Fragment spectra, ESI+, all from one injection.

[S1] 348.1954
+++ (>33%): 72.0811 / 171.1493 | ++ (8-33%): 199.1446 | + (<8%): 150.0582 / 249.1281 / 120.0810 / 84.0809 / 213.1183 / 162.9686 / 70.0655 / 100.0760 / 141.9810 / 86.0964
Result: [M+H]+ of C15H29N3O4S; a weak lead is Val-Val-Met, CSCCC(NC(=O)C(NC(=O)C(N)C(C)C)C(C)C)C(=O)O or something close to it. Estimated probability 0.54. Elutes at 88 s.
Assigned peaks: 72.0811 C4H10N+ | 84.0809 C5H10N+ | 120.0810 C8H10N+ | 150.0582 C5H12NO2S+ (C10H18N2O2 lost) | 171.1493 C9H19N2O+ (C6H11NO3S lost) | 199.1446 C10H19N2O2+ (C5H11NO2S lost) | 249.1281 C10H21N2O3S+ (C5H9NO lost)
Ranked candidates for C15H29N3O4S [M+H]+: Val-Val-Met, CSCCC(NC(=O)C(NC(=O)C(N)C(C)C)C(C)C)C(=O)O 0.54 | something else 0.46

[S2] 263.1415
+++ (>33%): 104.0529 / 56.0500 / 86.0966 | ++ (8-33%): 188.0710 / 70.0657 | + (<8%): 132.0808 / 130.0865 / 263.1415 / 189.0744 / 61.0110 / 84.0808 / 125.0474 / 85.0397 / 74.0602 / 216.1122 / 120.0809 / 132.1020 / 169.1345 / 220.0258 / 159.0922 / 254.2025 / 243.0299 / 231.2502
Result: C11H23N2O3S+; most likely C11H22N2O3S as [M+H]+. No structure assigned. A better scan would help confirm this. Estimated probability 0.78. Elutes at 88 s.
Assigned peaks: 56.0500 C3H6N+ | 61.0110 C2H5S+ | 70.0657 C4H8N+ (C7H15NO3S lost) | 74.0602 C3H8NO+ (C8H15NO2S lost) | 84.0808 C5H10N+ (C6H13NO3S lost) | 85.0397 C3H5N2O+ (C8H18O2S lost) | 86.0966 C5H12N+ (C6H11NO3S lost) | 104.0529 C4H10NS+ (C7H13NO3 lost) | 130.0865 C6H12NO2+ (C5H11NOS lost) | 132.0808 C9H10N+ (C2H13NO3S lost) | 263.1415 C11H23N2O3S+ (precursor)
Ranked candidates for C11H22N2O3S [M+H]+: methionylisoleucine, CCC(C)C(NC(=O)C(N)CCSC)C(=O)O 0.30 | Met-Leu, CSCCC(N)C(=O)NC(CC(C)C)C(=O)O 0.13 | something else 0.57

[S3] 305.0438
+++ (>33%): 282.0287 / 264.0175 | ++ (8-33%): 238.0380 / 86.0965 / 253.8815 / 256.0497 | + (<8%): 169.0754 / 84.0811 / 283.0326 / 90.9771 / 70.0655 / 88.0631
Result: Low-mass fragments fit 86.0965 C5H12N+, 84.0811 C5H10N+, 70.0655 C4H8N+. No confident formula. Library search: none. Elutes at 88 s.

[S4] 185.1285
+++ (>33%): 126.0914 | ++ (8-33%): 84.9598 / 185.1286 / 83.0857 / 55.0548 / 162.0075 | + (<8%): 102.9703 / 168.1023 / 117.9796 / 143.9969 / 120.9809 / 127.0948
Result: Tentative composition C9H17N2O2+. This spectrum alone may not be enough to confirm it. Estimated probability 0.53. Elutes at 89 s.
Assigned peaks: 55.0548 C4H7+ (C5H10N2O2 lost) | 83.0857 C6H11+ (C3H6N2O2 lost) | 126.0914 C7H12NO+ (C2H5NO lost) | 168.1023 C9H14NO2+ (NH3 lost) | 185.1286 C9H17N2O2+ (precursor)

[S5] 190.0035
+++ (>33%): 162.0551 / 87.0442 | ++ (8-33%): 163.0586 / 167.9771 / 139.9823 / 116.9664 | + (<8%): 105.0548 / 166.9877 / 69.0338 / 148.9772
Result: Likely inorganic or metal-containing ion. A better scan would help confirm this. Estimated probability 0.78. Elutes at 90 s.

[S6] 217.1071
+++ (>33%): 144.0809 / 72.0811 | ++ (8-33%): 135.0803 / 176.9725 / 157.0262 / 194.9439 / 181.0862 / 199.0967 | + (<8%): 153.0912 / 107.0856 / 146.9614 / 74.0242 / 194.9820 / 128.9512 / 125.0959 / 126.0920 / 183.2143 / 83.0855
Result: Tentative composition C10H17O5+. This ion alone may not settle the call. Much of the strong signal is not assigned to this ion. Elutes at 91 s.

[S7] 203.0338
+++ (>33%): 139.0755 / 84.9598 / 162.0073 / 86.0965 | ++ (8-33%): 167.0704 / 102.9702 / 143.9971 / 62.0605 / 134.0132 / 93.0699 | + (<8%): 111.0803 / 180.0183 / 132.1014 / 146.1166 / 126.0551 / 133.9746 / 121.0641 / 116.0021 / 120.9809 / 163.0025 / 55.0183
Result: Reads as calcium adduct ion (CaC5H11N2O4+). Estimated probability 0.55. Elutes at 92 s.

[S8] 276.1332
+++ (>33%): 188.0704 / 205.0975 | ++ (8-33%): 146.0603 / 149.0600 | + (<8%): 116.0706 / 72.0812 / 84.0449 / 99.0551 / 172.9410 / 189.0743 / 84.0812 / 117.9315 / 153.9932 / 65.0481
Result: Likely Alanyl-tryptophan, CC(N)C(=O)NC(Cc1c[nH]c2ccccc12)C(=O)O or a close isomer (C14H17N3O3, [M+H]+). Likely class: Carboxylic acids and derivatives. Estimated probability 0.71. Elutes at 92 s.
Assigned peaks: 72.0812 C4H10N+ | 84.0449 C4H6NO+ (C10H12N2O2 lost) | 84.0812 C5H10N+ (C9H8N2O3 lost) | 99.0551 C4H7N2O+ (C10H11NO2 lost) | 116.0706 C5H10NO2+ (C9H8N2O lost) | 146.0603 C9H8NO+ (C5H10N2O2 lost) | 149.0600 C9H9O2+ (C5H9N3O lost) | 188.0704 C11H10NO2+ (C3H8N2O lost) | 205.0975 C11H13N2O2+ (C3H5NO lost)
Ranked candidates for C14H17N3O3 [M+H]+: Alanyl-tryptophan, CC(N)C(=O)NC(Cc1c[nH]c2ccccc12)C(=O)O 0.71 | something else 0.29

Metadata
Species: Rattus norvegicus
MS platform: maXis
Preparation in this study: Fecal pellets (50 mg) extracted in 50% MeOH with bead homogenization, lyophilized and resuspended. Kinetex C18 UHPLC with a water/acetonitrile formic acid gradient, positive ESI, data-dependent MS/MS.
Material: feces
Method: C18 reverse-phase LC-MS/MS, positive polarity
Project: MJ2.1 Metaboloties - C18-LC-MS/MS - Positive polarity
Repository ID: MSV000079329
